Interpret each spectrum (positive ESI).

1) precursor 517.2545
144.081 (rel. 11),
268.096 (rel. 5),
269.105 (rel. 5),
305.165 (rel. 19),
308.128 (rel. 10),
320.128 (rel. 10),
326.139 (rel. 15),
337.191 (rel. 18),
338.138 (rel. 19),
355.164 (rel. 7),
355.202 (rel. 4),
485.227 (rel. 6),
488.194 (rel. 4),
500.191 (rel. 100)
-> Ion formula C27H37N2O8+; adduct and structure open. This scan alone may not settle the call. Elutes at 260 s.

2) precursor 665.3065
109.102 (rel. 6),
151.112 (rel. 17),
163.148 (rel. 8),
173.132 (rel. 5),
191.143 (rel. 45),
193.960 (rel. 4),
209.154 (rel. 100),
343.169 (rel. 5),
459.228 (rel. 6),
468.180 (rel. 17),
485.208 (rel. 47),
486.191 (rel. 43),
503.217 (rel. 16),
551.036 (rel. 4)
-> Ranked ion formulas (unconfirmed): C36H45N2O10+ (87% of fragment height). Fragments with one fitting formula: 163.148 C12H19+, 151.112 C10H15O+, 109.102 C8H13+. Elutes at 260 s.

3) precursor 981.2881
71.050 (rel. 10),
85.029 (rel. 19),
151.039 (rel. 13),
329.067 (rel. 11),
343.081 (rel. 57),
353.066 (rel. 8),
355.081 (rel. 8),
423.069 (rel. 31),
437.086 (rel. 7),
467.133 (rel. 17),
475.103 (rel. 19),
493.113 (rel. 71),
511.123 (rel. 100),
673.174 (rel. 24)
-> Fragments with one fitting formula: 85.029 C4H5O2+, 71.050 C4H7O+. Elutes at 264 s.

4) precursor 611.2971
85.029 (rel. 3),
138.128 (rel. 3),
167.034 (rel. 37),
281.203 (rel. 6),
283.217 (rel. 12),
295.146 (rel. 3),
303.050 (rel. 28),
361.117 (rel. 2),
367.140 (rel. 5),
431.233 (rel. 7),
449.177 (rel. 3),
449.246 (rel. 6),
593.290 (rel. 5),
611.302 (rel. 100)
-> Ion formula probably C31H45O12+. The selected precursor is its M+2 isotope peak. Confidence 0.70. Elutes at 268 s.

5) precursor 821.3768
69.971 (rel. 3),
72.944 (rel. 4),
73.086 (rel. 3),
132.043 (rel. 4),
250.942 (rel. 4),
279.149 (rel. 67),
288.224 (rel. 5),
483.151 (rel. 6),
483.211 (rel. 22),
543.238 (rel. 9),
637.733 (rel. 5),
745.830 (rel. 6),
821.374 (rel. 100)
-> Ion formula probably C46H53N4O10+. This ion alone may not settle the call. Confidence 0.51. Elutes at 269 s.
Peaks: 279.149 C18H19N2O+; 483.151 C23H23N4O8+; 821.374 C46H53N4O10+ (precursor)

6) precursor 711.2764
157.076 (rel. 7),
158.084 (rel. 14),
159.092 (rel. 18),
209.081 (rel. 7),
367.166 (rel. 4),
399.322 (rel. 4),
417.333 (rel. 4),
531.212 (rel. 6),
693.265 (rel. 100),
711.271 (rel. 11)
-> Ion formula probably C36H43N2O13+. This ion alone may not settle the call. Confidence 0.78. Elutes at 270 s.
Peaks: 157.076 C10H9N2+; 158.084 C10H10N2+•; 159.092 C10H11N2+; 209.081 C11H13O4+; 531.212 C30H31N2O7+; 693.265 C36H41N2O12+; 711.271 C36H43N2O13+ (precursor)

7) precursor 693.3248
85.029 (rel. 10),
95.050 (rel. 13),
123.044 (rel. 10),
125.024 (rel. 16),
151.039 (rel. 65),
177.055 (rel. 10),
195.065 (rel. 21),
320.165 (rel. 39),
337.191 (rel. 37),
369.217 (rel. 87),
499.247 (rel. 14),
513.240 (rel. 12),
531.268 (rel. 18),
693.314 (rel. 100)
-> Mass differences fit C12H20O10 to 369.217. Fragments with one fitting formula: 125.024 C6H5O3+, 123.044 C7H7O2+, 95.050 C6H7O+, 85.029 C4H5O2+. Elutes at 276 s.

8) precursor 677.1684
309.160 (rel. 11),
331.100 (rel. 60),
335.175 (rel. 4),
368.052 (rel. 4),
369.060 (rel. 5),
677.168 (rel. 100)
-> [M+Na]+ of C29H34O17; a weak lead is Monoxerutin, CC1OC(OCC2OC(Oc3c(-c4ccc(O)c(O)c4)oc4cc(OCCO)cc(O)c4c3=O)C(O)C(O)C2O)C(O)C(O)C1O or something close to it. Class: Flavonoids. Confidence 0.52. Elutes at 279 s.
Peaks: 331.100 C12H20NaO9+; 677.168 C29H34NaO17+ (precursor)
Chance of each structure for C29H34O17 [M+Na]+: Monoxerutin, CC1OC(OCC2OC(Oc3c(-c4ccc(O)c(O)c4)oc4cc(OCCO)cc(O)c4c3=O)C(O)C(O)C2O)C(O)C(O)C1O (0.37); CC1OC(OCC2OC(Oc3c(-c4ccc(OCCO)c(O)c4)oc4cc(O)cc(O)c4c3=O)C(O)C(O)C2O)C(O)C(O)C1O (0.10); CC1OC(OCC2OC(Oc3c(-c4ccc(O)c(OCCO)c4)oc4cc(O)cc(O)c4c3=O)C(O)C(O)C2O)C(O)C(O)C1O (0.08); COc1cc(-c2oc3cc(O)cc(O)c3c(=O)c2OC2OC(COC3OC(C)C(O)C(O)C3O)C(O)C(O)C2O)cc(OC)c1O (0.07); other (0.38)

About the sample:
Organism or sample type: Catharanthus
Acquired on: Orbitrap Fusion
This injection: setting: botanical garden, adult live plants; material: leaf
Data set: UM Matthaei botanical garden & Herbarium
